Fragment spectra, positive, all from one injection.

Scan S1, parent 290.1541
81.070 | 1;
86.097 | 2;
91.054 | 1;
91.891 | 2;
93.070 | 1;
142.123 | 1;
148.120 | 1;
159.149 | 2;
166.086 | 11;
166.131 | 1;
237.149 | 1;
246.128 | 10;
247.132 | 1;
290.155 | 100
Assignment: By mass alone: 159.149 C8H19N2O+, 142.123 C8H16NO+, 93.070 C7H9+, 91.054 C7H7+, 86.097 C5H12N+, 81.070 C6H9+. Retention 203 s.

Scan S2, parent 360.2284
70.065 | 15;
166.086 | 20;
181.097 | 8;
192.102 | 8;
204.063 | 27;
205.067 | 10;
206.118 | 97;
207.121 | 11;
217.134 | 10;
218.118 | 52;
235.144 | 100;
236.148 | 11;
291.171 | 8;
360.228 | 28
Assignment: Ion formula probably C20H30N3O3+. (p = 0.73). Retention 184 s.
Fragment ions: 70.065: C4H8N+; 166.086: C9H12NO2+; 181.097: C9H13N2O2+; 192.102: C11H14NO2+; 206.118: C12H16NO2+; 217.134: C13H17N2O+; 218.118: C13H16NO2+; 235.144: C13H19N2O2+; 291.171: C16H23N2O3+ (C4H7N lost); 360.228: precursor

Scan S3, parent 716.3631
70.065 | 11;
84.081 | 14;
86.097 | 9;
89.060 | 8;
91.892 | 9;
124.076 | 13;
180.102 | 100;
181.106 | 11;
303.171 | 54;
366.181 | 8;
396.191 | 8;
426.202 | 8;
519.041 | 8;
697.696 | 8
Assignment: By mass alone: 124.076 C7H10NO+, 89.060 C4H9O2+, 86.097 C5H12N+, 84.081 C5H10N+, 70.065 C4H8N+. Retention 205 s.

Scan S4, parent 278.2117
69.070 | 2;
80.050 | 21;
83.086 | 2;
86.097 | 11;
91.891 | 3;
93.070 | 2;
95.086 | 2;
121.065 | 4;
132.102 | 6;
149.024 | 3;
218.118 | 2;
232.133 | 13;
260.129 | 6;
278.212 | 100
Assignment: Ion formula probably C17H28NO2+. (p = 0.89). Retention 202 s.
Fragment ions: 69.070: C5H9+; 80.050: C5H6N+; 83.086: C6H11+; 86.097: C5H12N+; 93.070: C7H9+; 95.086: C7H11+; 121.065: C8H9O+; 132.102: C6H14NO2+; 278.212: precursor

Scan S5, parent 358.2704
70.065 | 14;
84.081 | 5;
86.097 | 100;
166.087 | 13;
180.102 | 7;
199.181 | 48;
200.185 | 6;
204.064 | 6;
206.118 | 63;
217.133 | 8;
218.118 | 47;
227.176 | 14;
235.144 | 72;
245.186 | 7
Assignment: Ion formula probably C18H36N3O4+. (p = 0.75). Retention 179 s.
Fragment ions: 70.065: C4H8N+; 84.081: C5H10N+; 86.097: C5H12N+; 166.087: C9H12NO2+; 180.102: C10H14NO2+; 199.181: C11H23N2O+; 227.176: C12H23N2O2+; 245.186: C12H25N2O3+

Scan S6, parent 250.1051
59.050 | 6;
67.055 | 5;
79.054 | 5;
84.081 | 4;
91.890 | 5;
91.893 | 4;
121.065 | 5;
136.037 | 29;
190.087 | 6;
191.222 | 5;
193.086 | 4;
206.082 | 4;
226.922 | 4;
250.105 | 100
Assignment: Ion formula probably C11H17NNaO4+. (p = 0.55). Retention 185 s.
Fragment ions: 59.050: C3H7O+; 67.055: C5H7+; 79.054: C6H7+; 84.081: C5H10N+; 121.065: C8H9O+; 136.037: C5H7NNaO2+; 190.087: C11H12NO2+ (H5NaO2 lost); 193.086: C11H13O3+ (H4NNaO lost); 250.105: precursor

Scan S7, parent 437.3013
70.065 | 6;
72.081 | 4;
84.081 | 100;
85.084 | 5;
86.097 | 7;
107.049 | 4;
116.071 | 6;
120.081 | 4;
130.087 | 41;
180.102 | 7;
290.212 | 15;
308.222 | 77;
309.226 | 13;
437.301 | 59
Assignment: Ranked ion formulas (unconfirmed): C24H41N2O5+ (85% of fragment height). Under C24H41N2O5+: fragments: 308.222 C18H30NO3+, 290.212 C18H28NO2+, 180.102 C10H14NO2+, 130.087 C6H12NO2+, 116.071 C5H10NO2+, 107.049 C7H7O+, 86.097 C5H12N+, 84.081 C5H10N+, 70.065 C4H8N+. Retention 178 s.

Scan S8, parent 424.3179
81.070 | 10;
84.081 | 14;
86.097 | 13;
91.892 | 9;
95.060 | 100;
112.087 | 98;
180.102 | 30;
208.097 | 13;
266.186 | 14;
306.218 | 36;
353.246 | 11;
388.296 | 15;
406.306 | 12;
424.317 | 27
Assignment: Mass differences fit 2 H2O to 388.296. Ranked ion formulas (unconfirmed): C23H42N3O4+ (90% of fragment height). If right, neutral C23H41N3O4, [M+H]+. Under C23H42N3O4+: peaks explained: 406.306 C23H40N3O3+, 388.296 C23H38N3O2+, 306.218 C17H28N3O2+, 266.186 C14H24N3O2+, 208.097 C11H14NO3+, 180.102 C10H14NO2+, 112.087 C5H10N3+, 95.060 C5H7N2+, 86.097 C5H12N+, 84.081 C5H10N+, 81.070 C6H9+. Retention 191 s.

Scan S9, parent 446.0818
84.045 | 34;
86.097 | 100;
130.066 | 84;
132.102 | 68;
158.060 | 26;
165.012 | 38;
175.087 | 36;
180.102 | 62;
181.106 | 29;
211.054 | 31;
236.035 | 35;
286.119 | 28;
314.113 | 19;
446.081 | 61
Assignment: By mass alone: 132.102 C6H14NO2+, 130.066 C9H8N+, 86.097 C5H12N+, 84.045 C4H6NO+. Retention 191 s.

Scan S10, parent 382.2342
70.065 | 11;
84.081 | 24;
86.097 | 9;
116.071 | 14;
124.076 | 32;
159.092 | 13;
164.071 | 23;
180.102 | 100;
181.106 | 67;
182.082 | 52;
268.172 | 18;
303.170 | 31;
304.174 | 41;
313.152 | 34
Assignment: Ion formula probably C19H32N3O5+. A better scan would help confirm this. (p = 0.75). Retention 178 s.
Fragment ions: 70.065: C4H8N+; 84.081: C5H10N+; 86.097: C5H12N+; 116.071: C5H10NO2+; 124.076: C7H10NO+; 159.092: C10H11N2+; 164.071: C9H10NO2+; 180.102: C10H14NO2+; 182.082: C9H12NO3+; 303.170: C17H23N2O3+ (C2H9NO2 lost)

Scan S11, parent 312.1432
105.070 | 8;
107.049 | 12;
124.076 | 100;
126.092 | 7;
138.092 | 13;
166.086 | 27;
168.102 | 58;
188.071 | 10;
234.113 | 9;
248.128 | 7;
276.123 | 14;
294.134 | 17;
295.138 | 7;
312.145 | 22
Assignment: Likely formula C15H21NO6 ([M+H]+, ion C15H22NO6+). (p = 0.79). Retention 180 s.
Fragment ions: 105.070: C8H9+; 107.049: C7H7O+; 124.076: C7H10NO+; 126.092: C7H12NO+; 138.092: C8H12NO+; 166.086: C9H12NO2+; 168.102: C9H14NO2+; 234.113: C13H16NO3+ (C2H6O3 lost); 248.128: C14H18NO3+ (CH2O2 + H2O lost); 276.123: C15H18NO4+ (2 H2O lost); 294.134: C15H20NO5+ (H2O lost); 312.145: precursor

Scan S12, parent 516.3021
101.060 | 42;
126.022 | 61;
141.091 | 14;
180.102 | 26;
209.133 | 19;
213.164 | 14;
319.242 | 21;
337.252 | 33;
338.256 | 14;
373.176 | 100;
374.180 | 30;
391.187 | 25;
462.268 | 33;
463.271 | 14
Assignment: By mass alone: 141.091 C8H13O2+, 101.060 C5H9O2+. Retention 197 s.

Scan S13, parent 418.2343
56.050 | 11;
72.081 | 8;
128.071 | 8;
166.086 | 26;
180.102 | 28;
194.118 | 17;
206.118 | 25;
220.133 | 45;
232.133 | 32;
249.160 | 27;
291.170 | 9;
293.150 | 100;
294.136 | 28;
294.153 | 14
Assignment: Ion formula probably C22H32N3O5+. (p = 0.56). Retention 188 s.
Fragment ions: 56.050: C3H6N+; 72.081: C4H10N+; 128.071: C6H10NO2+; 166.086: C9H12NO2+; 180.102: C10H14NO2+; 194.118: C11H16NO2+; 206.118: C12H16NO2+; 220.133: C13H18NO2+; 232.133: C14H18NO2+; 249.160: C14H21N2O2+; 291.170: C16H23N2O3+; 293.150: C15H21N2O4+

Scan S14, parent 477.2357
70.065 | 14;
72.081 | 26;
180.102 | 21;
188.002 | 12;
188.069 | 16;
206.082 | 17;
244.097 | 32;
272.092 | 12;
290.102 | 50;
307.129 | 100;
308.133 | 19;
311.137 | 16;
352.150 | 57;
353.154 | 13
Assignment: By mass alone: 72.081 C4H10N+, 70.065 C4H8N+. Retention 187 s.

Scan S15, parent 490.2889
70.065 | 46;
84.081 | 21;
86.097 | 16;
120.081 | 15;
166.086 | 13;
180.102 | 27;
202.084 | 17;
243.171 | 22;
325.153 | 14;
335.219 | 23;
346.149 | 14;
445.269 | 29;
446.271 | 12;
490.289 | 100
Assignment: Likely formula C24H41N3O6 ([M+Na]+, ion C24H41N3NaO6+). This ion alone may not settle the call. (p = 0.72). Retention 200 s.
Fragment ions: 70.065: C4H8N+; 84.081: C5H10N+; 86.097: C5H12N+; 120.081: C8H10N+; 166.086: C9H12NO2+; 180.102: C10H14NO2+; 202.084: C10H13NNaO2+; 243.171: C12H23N2O3+; 325.153: C16H23NO6+•; 445.269: C23H38N2NaO5+ (CH3NO lost); 490.289: precursor

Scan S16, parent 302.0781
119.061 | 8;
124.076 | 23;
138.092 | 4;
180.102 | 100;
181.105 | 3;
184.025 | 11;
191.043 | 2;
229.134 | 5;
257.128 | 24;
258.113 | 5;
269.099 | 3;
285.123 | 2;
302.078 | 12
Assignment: By mass alone: 124.076 C7H10NO+, 119.061 C7H7N2+. Ranked ion formulas (unconfirmed): C12H17NO6P+ (48% of fragment height). Retention 185 s.

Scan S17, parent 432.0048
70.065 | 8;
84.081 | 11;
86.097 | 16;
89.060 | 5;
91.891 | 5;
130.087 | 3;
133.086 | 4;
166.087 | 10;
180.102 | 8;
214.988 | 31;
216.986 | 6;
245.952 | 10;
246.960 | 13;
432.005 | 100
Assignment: By mass alone: 133.086 C6H13O3+, 130.087 C6H12NO2+, 89.060 C4H9O2+, 86.097 C5H12N+, 84.081 C5H10N+, 70.065 C4H8N+. Retention 183 s.

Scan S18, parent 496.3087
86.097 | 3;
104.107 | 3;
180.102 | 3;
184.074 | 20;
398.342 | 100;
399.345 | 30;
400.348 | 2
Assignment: Ion formula probably C27H46NO5S+. Likely class: Steroids and steroid derivatives. (p = 0.52). Retention 204 s.
Fragment ions: 184.074: C9H12O4+•; 398.342: C27H44NO+ (H2O4S lost)

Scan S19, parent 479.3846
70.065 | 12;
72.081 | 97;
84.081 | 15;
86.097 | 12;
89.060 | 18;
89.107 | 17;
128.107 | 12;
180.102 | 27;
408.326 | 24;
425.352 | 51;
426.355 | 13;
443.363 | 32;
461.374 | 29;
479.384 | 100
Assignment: [M+H]+ of C28H50N2O4; probably Putrescine-CA, CC(CCC(=O)NCCCCN)C1CCC2C3C(O)CC4CC(O)CCC4(C)C3CC(O)C12C or a near isomer. Likely class: Steroids and steroid derivatives. (p = 0.88). Retention 190 s.
Fragment ions: 70.065: C4H8N+; 72.081: C4H10N+; 84.081: C5H10N+; 86.097: C5H12N+; 89.107: C4H13N2+; 128.107: C7H14NO+; 180.102: C10H14NO2+; 408.326: C28H42NO+ (H9NO3 lost); 425.352: C28H45N2O+ (3 H2O lost); 443.363: C28H47N2O2+ (2 H2O lost); 461.374: C28H49N2O3+ (H2O lost); 479.384: precursor
Ranked candidates for C28H50N2O4 [M+H]+: 23% Putrescine-CA, CC(CCC(=O)NCCCCN)C1CCC2C3C(O)CC4CC(O)CCC4(C)C3CC(O)C12C; 6% CC(CCC(=O)NCCCCN)C1C(O)CC2C3C(O)CC4CC(O)CCC4(C)C3CCC21C (in silico); 71% other

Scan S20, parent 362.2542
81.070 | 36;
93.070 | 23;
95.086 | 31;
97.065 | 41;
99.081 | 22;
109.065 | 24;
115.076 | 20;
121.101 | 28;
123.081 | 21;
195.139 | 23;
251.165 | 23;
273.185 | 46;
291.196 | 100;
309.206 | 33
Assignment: Tentatively delta14-9-PhytoF, CCC(O)C=CC(O)C1CC(O)C(CCCCCCCC(=O)O)O1 or a related isomer (C18H32O6, [M+NH4]+). (p = 0.51). Retention 189 s.
Fragment ions: 81.070: C6H9+; 93.070: C7H9+; 95.086: C7H11+; 97.065: C6H9O+; 99.081: C6H11O+; 109.065: C7H9O+; 115.076: C6H11O2+; 121.101: C9H13+; 123.081: C8H11O+; 195.139: C12H19O2+; 251.165: C15H23O3+; 273.185: C18H25O2+ (H11NO4 lost); 291.196: C18H27O3+ (H9NO3 lost); 309.206: C18H29O4+ (2 H2O + NH3 lost)
Ranked candidates for C18H32O6 [M+NH4]+: 6% delta10-13-PhytoF, CCC1OC(C(O)C=CC(O)CCCCCCCC(=O)O)CC1O; 6% delta14-10-PhytoF, CCC(O)C=CC1OC(C(O)CCCCCCCC(=O)O)CC1O; 5% delta14-9-PhytoF, CCC(O)C=CC(O)C1CC(O)C(CCCCCCCC(=O)O)O1; 4% FA 18:2+4O, CCC(O)C1CC(O)C(C=CC(O)CCCCCCCC(=O)O)O1; 79% other

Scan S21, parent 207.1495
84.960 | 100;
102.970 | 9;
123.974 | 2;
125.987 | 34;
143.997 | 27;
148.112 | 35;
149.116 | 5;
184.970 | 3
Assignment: Ion formula probably C12H19N2O+. A better scan would help confirm this. Much of the strong signal is not assigned to this ion. Retention 203 s.

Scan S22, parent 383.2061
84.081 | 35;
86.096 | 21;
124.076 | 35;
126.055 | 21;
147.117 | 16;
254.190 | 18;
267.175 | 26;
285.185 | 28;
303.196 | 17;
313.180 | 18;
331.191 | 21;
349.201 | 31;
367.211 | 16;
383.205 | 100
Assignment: By mass alone: 147.117 C11H15+, 126.055 C6H8NO2+, 124.076 C7H10NO+, 86.096 C5H12N+, 84.081 C5H10N+. Retention 191 s.

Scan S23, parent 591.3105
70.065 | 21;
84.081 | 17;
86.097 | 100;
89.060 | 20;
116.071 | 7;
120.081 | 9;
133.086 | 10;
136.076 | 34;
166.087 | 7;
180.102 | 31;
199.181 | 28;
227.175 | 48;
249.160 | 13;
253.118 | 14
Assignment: Likely formula C26H44N6O8 ([M+Na]+, ion C26H44N6NaO8+). This ion alone may not settle the call. (p = 0.76). Retention 180 s.
Fragment ions: 70.065: C4H8N+; 84.081: C5H10N+; 86.097: C5H12N+; 89.060: C4H9O2+; 116.071: C5H10NO2+; 120.081: C8H10N+; 133.086: C6H13O3+; 136.076: C8H10NO+; 166.087: C9H12NO2+; 180.102: C10H14NO2+; 199.181: C11H23N2O+; 227.175: C12H23N2O2+; 249.160: C14H21N2O2+

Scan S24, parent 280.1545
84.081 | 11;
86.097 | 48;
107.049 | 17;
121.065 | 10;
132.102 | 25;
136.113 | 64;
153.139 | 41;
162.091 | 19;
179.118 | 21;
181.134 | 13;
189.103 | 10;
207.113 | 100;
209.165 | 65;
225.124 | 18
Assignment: The ion is C15H22NO4+. A better scan would help confirm this. Much of the strong signal is not assigned to this ion. Retention 195 s.

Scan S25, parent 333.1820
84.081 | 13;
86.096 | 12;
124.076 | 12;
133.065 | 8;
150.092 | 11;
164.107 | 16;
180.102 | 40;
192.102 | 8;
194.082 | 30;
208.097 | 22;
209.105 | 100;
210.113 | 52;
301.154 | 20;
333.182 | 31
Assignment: By mass alone: 164.107 C10H14NO+, 150.092 C9H12NO+, 124.076 C7H10NO+, 86.096 C5H12N+, 84.081 C5H10N+. Ranked ion formulas (unconfirmed): C18H25N2O4+ (93% of fragment height). Retention 189 s.

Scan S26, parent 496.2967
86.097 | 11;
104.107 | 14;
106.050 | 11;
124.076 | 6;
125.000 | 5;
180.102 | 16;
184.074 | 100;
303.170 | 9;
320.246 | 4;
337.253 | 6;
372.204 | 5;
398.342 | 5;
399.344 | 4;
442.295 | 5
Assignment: By mass alone: 124.076 C7H10NO+, 106.050 C3H8NO3+, 104.107 C5H14NO+, 86.097 C5H12N+. Retention 202 s.

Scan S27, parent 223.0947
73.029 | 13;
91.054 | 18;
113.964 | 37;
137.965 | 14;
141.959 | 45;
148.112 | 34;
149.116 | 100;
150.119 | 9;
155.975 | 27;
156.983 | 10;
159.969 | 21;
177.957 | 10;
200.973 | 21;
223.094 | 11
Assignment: Ion formula probably C10H16NaO4+. A better scan would help confirm this. Much of the strong signal is not assigned to this ion. Retention 176 s.

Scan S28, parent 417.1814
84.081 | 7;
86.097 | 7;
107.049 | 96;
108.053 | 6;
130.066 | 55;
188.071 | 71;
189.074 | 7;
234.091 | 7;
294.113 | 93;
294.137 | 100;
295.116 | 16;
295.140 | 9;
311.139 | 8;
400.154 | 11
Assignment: Ion formula probably C25H25N2O4+. (p = 0.68). Retention 195 s.
Fragment ions: 84.081: C5H10N+; 86.097: C5H12N+; 107.049: C7H7O+; 130.066: C9H8N+; 188.071: C11H10NO2+; 234.091: C16H12NO+; 294.113: C18H16NO3+; 294.137: C18H18N2O2+•; 311.139: C18H19N2O3+; 400.154: C25H22NO4+ (NH3 lost)

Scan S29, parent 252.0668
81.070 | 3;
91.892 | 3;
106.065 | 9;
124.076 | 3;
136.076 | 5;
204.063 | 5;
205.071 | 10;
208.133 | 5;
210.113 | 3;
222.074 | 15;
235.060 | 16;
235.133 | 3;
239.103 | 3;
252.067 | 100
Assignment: Mass differences fit CH4S to 204.063. Retention 178 s.

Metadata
Species: Homo sapiens
Mass spectrometer: Q Exactive
Study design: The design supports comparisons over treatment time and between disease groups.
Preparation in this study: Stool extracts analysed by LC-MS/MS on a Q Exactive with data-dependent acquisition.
Clinical group: Crohn's disease
Time: week 2
Material: feces
Dataset: Untargeted Metabolomics Samples UCSD
Tags: untargeted metabolomics, LCMS
